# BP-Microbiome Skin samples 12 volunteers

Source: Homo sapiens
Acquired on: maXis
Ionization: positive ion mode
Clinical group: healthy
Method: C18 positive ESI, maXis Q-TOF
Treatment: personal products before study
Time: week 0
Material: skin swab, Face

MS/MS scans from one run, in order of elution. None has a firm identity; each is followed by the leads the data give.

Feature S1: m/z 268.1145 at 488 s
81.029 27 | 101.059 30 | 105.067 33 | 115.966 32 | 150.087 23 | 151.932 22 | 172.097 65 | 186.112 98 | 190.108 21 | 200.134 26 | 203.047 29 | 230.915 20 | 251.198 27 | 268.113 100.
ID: Ion C11H19NNaO5+, likely [M+Na]+ of C11H19NO5; structure open. Class: Carboxylic acids and derivatives. This scan alone may not settle the call. Confidence 0.81.
Annotated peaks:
101.059: C5H9O2+ loss of C6H10NNaO3
150.087: C7H13NNaO+ loss of C4H6O4
172.097: C8H14NO3+ loss of C3H5NaO2
190.108: C8H16NO4+ loss of C3H3NaO
268.113: C11H19NNaO5+ (precursor)
Chance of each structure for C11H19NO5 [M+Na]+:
CCC(=O)OCCN(CCOC(C)=O)C(C)=O (in silico) 0.09
2-[formyl(2-propanoyloxyethyl)amino]ethyl propanoate, CCC(=O)OCCN(C=O)CCOC(=O)CC 0.08
not listed 0.83

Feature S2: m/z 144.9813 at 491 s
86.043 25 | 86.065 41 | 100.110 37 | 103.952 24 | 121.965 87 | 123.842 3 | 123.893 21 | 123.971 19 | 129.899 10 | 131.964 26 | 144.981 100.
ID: Likely iron adduct ion: FeC3H7NO2+. This scan alone may not settle the call. Confidence 0.93.

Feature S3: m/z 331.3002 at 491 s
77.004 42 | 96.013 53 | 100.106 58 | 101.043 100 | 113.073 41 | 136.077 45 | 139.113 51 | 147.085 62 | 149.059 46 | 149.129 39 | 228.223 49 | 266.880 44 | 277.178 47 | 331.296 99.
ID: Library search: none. No confident formula. By mass alone: 139.113 C9H15O+.

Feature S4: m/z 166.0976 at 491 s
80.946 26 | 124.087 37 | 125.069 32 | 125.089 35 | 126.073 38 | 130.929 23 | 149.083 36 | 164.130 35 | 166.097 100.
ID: Composition C8H12N3O+; not identified further. This scan alone may not settle the call.

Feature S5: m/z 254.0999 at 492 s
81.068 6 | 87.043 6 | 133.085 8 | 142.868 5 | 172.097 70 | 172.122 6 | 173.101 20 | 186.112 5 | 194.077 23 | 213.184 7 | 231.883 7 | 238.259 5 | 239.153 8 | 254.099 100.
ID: Tentatively 2-[acetyl(2-acetyloxyethyl)amino]ethyl acetate, CC(=O)OCCN(CCOC(C)=O)C(C)=O (C10H17NO5, [M+Na]+). Class: Carboxylic acids and derivatives. This scan alone may not settle the call. Confidence 0.53.
Annotated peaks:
87.043: C4H7O2+ loss of C6H10NNaO3
133.085: C6H13O3+ loss of C4H4NNaO2
172.097: C8H14NO3+ loss of C2H3NaO2
186.112: C9H16NO3+ loss of CHNaO2
194.077: C8H13NNaO3+ loss of C2H4O2
254.099: C10H17NNaO5+ (precursor)
Chance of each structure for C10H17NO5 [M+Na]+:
2-[acetyl(2-acetyloxyethyl)amino]ethyl acetate, CC(=O)OCCN(CCOC(C)=O)C(C)=O 0.53
not listed 0.47

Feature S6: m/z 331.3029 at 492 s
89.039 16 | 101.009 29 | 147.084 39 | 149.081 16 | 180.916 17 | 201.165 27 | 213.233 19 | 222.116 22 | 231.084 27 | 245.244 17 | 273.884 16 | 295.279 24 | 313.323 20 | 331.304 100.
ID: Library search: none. No confident formula. Neutral losses: 2 H2O to 295.279. By mass alone: 89.039 C7H5+.

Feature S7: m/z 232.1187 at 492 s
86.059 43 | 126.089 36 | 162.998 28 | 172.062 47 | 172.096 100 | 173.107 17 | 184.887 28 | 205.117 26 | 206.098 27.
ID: Ion formula probably C10H18NO5+. Another ion of the same compound would help confirm this.

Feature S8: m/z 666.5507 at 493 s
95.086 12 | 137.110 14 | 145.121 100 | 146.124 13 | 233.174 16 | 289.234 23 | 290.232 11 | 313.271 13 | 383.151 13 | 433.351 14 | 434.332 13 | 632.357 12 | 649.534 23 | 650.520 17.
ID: Ion C36H76NO9+, likely [M+NH4]+ of C36H72O9; structure open. This scan alone may not settle the call. Confidence 0.78.
Annotated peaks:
95.086: C7H11+
145.121: C8H17O2+
233.174: C12H25O4+
290.232: C15H32NO4+
313.271: C19H37O3+
433.351: C24H49O6+
650.520: C35H72NO9+ loss of CH4
Chance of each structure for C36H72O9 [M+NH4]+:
1,6,11,16,21,26,31,36,41-nonaoxacyclopentatetracontane, C1CCOCCCCOCCCCOCCCCOCCCCOCCCCOCCCCOCCCCOCCCCOC1 0.34
not listed 0.66

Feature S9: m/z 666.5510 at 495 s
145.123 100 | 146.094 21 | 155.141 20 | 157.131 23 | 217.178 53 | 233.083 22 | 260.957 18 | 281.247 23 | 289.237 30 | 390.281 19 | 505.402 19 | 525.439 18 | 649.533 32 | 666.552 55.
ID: Ion formula probably C36H76NO9+. This scan alone may not settle the call.

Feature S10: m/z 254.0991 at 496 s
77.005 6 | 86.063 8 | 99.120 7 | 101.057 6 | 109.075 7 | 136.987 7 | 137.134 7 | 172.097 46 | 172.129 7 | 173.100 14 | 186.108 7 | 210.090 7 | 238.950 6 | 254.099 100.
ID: Composition C10H17NNaO5+; not identified further. This scan alone may not settle the call.

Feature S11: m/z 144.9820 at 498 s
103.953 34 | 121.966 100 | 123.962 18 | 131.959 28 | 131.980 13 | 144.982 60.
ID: Likely inorganic or metal-containing ion. Confidence 0.80.

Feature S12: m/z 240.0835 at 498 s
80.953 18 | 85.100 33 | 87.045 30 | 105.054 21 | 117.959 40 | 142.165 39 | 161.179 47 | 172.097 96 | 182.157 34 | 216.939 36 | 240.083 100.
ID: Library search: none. No confident formula. By mass alone: 105.054 C4H9O3+, 87.045 C4H7O2+, 85.100 C6H13+.

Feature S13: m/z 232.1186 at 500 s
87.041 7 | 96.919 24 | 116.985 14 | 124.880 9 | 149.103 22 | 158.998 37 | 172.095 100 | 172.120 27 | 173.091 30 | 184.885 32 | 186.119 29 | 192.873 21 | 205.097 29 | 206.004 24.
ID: Composition C10H18NO5+; not identified further. This scan alone may not settle the call. Some main peaks are unassigned, so the spectrum may be mixed.

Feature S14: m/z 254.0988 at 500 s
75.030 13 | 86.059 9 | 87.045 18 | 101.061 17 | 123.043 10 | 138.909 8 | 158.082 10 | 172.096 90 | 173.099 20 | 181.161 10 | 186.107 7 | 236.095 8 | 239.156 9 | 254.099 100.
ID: Ion formula probably C10H17NNaO5+. Confidence 0.57.
Annotated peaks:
86.059: C4H8NO+ loss of C6H9NaO4
87.045: C4H7O2+ loss of C6H10NNaO3
101.061: C5H9O2+ loss of C5H8NNaO3
158.082: C7H12NO3+ loss of C3H5NaO2
172.096: C8H14NO3+ loss of C2H3NaO2
254.099: C10H17NNaO5+ (precursor)
Chance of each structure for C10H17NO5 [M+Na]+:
2-[acetyl(2-acetyloxyethyl)amino]ethyl acetate, CC(=O)OCCN(CCOC(C)=O)C(C)=O 0.38
not listed 0.62

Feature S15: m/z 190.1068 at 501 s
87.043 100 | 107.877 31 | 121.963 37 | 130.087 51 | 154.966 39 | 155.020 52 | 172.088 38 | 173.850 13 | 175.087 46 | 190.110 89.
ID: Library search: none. No confident formula. By mass alone: 130.087 C6H12NO2+, 87.043 C4H7O2+.

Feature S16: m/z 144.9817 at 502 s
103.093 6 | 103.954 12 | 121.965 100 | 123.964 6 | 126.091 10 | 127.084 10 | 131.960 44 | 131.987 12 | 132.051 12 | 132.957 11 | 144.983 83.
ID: Likely inorganic or metal-containing ion. Confidence 0.80.

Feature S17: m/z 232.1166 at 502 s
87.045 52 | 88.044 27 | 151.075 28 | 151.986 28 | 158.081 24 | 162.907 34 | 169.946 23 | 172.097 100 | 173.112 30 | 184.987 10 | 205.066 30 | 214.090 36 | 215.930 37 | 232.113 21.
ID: Composition C10H18NO5+; not identified further. This scan alone may not settle the call.

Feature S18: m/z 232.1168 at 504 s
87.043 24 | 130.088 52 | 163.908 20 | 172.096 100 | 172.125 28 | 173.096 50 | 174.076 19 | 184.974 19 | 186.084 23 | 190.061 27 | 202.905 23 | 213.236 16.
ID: Ion formula probably C10H18NO5+. This scan alone may not settle the call. Some main peaks are unassigned, so the spectrum may be mixed.

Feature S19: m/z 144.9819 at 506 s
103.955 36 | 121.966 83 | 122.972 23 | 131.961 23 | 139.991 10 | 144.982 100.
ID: Likely iron adduct ion: FeC3H7NO2+. This scan alone may not settle the call. Confidence 0.93.

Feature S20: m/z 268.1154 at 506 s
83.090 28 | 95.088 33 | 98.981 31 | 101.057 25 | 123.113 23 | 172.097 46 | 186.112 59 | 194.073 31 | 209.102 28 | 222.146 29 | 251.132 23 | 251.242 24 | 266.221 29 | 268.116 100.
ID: Ion formula probably C11H19NNaO5+. This scan alone may not settle the call.

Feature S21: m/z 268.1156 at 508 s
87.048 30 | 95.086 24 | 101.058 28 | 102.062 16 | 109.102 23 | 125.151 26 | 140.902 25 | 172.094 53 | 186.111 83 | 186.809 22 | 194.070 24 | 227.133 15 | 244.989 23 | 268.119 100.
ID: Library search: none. No confident formula. By mass alone: 109.102 C8H13+, 95.086 C7H11+.

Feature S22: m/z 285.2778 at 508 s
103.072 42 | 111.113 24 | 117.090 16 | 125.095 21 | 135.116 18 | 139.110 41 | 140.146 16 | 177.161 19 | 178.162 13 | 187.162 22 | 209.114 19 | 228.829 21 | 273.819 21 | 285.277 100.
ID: Ion formula probably C18H37O2+. This scan alone may not settle the call.

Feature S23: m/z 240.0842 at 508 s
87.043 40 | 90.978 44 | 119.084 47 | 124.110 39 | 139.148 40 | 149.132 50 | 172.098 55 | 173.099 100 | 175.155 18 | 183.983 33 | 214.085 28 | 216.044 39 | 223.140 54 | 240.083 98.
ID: Ion formula probably C9H15NNaO5+. Another ion of the same compound would help confirm this.

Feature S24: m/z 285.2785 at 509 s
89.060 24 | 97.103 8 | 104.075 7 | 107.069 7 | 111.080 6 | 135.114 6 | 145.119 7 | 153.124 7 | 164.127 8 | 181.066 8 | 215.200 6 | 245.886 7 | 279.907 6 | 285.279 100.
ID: Ion formula probably C18H37O2+.

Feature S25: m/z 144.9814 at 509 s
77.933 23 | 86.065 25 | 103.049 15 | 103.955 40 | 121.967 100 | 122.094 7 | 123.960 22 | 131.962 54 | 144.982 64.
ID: Likely inorganic or metal-containing ion. Confidence 0.80.

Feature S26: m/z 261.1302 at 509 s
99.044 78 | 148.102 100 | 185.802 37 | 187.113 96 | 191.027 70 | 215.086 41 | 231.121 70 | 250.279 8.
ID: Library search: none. No confident formula. Neutral losses: CH2O to 231.121, C2H6O to 215.086.

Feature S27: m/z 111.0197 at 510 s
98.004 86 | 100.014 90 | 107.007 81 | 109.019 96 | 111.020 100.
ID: Ion formula probably C2H8O3P+. This scan alone may not settle the call.

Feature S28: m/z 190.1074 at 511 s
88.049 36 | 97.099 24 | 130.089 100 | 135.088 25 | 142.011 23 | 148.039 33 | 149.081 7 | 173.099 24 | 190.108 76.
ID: Ion formula probably C8H16NO4+. This scan alone may not settle the call. Some main peaks are unassigned, so the spectrum may be mixed.

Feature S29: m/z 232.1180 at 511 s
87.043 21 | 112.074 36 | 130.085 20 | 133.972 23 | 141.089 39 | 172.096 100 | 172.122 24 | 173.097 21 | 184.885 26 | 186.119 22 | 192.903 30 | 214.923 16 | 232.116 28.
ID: Composition C10H18NO5+; not identified further. This scan alone may not settle the call.
